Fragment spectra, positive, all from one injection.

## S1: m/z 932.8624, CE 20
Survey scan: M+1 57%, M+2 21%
strong (>30%): 575.5050 [C37H67O4+] 635.5961 [C41H79O4+] 636.6050 659.5862 [C42H77NO4+•] 659.6152 [C40H83O6+] 660.5906 [C42H78NO4+]
medium (5-30%): 109.1013 [C8H13+] 175.1456 239.2295 245.2325 263.2526 313.2744 [C19H37O3+] 547.4882 576.4955 [C36H66NO4+] 577.4897 603.5252 [C38H69NO4+•] 605.5299 633.5849 [C41H77O4+] 634.5762 [C40H76NO4+] 635.5665 661.5901 932.8531 [C59H114NO6+ (precursor)]
weak (<5%): 123.1178 133.0955 137.1304 165.1615 239.2482 265.2544 575.4050 575.4681 576.5314 603.5551 [C36H75O6+] 604.5148 632.5573 637.5856 637.6080
Interpretation: The ion is C59H114NO6+. This scan alone may not settle the call. Confidence 0.97. Elutes at 624 s.

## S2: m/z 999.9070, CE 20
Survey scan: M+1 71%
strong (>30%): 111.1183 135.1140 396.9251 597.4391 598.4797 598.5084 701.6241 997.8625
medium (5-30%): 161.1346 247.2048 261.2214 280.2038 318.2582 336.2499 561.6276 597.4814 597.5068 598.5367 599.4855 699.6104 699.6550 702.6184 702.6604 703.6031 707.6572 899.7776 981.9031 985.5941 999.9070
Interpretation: Best ion formula, uncertain: C63H119N2O6+. This ion alone may not settle the call. Elutes at 624 s.

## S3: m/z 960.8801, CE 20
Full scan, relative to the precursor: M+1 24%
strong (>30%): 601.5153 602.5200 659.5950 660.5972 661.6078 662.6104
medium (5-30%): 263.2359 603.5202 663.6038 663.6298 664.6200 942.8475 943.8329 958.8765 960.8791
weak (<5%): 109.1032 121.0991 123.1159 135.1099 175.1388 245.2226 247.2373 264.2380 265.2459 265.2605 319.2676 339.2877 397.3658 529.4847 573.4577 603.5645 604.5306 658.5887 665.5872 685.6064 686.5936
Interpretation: The ion is C61H116NO6+. What was isolated is the M+2 isotope of that ion. Elutes at 624 s.

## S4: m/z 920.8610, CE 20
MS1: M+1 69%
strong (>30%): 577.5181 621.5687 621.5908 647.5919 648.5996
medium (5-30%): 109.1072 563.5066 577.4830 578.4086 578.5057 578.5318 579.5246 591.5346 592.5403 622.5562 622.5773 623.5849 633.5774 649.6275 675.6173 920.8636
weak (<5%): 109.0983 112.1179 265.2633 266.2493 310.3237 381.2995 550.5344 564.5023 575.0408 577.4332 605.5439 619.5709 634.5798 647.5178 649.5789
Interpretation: The ion is C58H114NO6+. This scan alone may not settle the call. Elutes at 625 s.

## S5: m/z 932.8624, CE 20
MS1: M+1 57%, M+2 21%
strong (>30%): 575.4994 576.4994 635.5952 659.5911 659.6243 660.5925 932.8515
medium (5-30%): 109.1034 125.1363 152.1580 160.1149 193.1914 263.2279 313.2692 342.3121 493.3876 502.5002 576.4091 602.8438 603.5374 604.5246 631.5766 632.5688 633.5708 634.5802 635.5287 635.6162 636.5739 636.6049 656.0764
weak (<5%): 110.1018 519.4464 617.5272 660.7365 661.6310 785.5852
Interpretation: The ion is C59H114NO6+. Elutes at 625 s.

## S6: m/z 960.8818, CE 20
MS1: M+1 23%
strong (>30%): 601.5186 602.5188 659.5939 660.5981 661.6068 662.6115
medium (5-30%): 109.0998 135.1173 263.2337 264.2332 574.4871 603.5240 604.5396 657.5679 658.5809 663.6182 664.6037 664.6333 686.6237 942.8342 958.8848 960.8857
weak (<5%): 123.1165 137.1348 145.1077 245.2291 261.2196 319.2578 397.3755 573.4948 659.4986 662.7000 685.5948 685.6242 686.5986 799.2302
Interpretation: The ion is C61H116NO6+. What was isolated is the M+2 isotope of that ion. Elutes at 626 s.

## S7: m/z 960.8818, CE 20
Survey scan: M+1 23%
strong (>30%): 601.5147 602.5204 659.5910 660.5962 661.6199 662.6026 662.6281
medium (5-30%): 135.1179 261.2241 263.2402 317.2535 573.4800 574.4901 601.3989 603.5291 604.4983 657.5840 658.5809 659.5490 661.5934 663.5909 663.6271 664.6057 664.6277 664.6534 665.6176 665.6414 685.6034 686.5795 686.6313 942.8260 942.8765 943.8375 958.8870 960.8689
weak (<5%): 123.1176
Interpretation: The ion is C61H116NO6+. What was isolated is the M+2 isotope of that ion. Elutes at 626 s.

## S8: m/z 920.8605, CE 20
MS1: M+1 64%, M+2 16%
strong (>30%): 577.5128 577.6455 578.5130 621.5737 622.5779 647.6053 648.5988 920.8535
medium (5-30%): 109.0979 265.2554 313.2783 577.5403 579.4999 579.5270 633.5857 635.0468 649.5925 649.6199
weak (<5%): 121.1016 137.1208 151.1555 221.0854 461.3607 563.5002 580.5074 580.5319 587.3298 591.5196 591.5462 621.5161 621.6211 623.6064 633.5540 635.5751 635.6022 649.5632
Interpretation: Best ion formula, uncertain: C58H114NO6+. This scan alone may not settle the call. Elutes at 627 s.

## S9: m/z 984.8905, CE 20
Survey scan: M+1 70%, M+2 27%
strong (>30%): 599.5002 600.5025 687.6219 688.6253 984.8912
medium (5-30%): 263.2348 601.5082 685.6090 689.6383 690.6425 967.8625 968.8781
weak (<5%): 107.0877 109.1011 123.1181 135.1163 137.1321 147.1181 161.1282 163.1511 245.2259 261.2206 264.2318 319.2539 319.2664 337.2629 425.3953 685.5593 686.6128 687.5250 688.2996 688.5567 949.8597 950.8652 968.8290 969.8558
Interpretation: The ion is C63H118NO6+. Elutes at 627 s.

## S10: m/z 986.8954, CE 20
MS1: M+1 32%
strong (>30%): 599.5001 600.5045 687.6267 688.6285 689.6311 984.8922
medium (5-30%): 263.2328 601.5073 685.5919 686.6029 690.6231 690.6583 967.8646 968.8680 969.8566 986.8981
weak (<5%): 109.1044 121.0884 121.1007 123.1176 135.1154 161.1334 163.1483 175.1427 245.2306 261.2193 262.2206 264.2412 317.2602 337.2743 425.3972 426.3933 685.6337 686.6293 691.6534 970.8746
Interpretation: The ion is C63H118NO6+. Likely class: Glycerolipids. What was isolated is the M+2 isotope of that ion. Confidence 0.93. Elutes at 628 s.

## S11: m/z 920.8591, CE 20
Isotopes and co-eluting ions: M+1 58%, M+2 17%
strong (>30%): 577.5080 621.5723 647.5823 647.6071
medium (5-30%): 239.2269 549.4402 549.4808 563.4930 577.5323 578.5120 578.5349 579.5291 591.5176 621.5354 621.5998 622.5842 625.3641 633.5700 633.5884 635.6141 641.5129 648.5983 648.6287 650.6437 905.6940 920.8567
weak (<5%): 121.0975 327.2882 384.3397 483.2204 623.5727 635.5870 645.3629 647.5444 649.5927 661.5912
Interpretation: Best ion formula, uncertain: C58H114NO6+. Elutes at 628 s.

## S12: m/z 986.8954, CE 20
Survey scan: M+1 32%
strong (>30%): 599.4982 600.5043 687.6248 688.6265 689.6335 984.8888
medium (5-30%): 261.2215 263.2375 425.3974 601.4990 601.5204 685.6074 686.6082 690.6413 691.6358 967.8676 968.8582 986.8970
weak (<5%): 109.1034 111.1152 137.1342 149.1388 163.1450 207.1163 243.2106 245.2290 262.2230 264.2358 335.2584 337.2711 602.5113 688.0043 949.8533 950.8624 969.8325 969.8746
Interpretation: The ion is C63H118NO6+. What was isolated is the M+2 isotope of that ion. Confidence 0.92. Elutes at 628 s.

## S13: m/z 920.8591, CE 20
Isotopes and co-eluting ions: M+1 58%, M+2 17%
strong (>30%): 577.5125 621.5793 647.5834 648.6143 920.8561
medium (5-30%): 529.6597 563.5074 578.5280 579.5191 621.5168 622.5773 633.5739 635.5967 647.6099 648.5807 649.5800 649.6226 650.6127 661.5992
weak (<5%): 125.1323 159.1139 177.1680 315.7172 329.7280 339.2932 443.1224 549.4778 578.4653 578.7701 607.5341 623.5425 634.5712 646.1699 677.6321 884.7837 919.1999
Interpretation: The ion is C58H114NO6+. Elutes at 628 s.

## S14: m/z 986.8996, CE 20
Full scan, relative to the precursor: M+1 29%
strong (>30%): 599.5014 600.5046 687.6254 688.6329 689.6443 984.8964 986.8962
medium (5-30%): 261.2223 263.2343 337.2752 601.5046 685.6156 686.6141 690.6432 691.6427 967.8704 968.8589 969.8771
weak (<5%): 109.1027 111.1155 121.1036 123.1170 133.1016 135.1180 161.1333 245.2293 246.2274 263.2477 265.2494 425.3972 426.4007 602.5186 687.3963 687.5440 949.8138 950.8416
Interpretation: The ion is C63H118NO6+. What was isolated is the M+2 isotope of that ion. Confidence 0.95. Elutes at 629 s.

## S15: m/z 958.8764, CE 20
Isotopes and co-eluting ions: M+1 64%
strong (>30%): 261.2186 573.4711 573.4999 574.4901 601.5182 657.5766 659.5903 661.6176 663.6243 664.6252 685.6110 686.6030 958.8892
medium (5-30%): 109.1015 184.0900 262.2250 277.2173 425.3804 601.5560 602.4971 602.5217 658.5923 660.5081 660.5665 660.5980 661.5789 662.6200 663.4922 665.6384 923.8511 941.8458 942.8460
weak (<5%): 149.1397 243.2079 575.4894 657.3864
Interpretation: The ion is C61H116NO6+. This scan alone may not settle the call. Elutes at 629 s.

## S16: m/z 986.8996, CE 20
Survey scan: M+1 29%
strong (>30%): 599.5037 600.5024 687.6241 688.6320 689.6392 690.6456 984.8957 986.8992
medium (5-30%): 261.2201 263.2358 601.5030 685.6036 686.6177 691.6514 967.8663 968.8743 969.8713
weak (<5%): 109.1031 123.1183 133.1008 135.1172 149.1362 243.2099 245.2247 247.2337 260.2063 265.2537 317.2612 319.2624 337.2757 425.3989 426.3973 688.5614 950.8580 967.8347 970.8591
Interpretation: The ion is C63H118NO6+. What was isolated is the M+2 isotope of that ion. Elutes at 630 s.

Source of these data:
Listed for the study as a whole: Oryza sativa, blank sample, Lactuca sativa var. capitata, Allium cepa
Mass spectrometer: Waters Xevo G2 Q-Tof
Sample: organism: Glycine max; tissue: seed; cultivar: Kurofune edamame
Title: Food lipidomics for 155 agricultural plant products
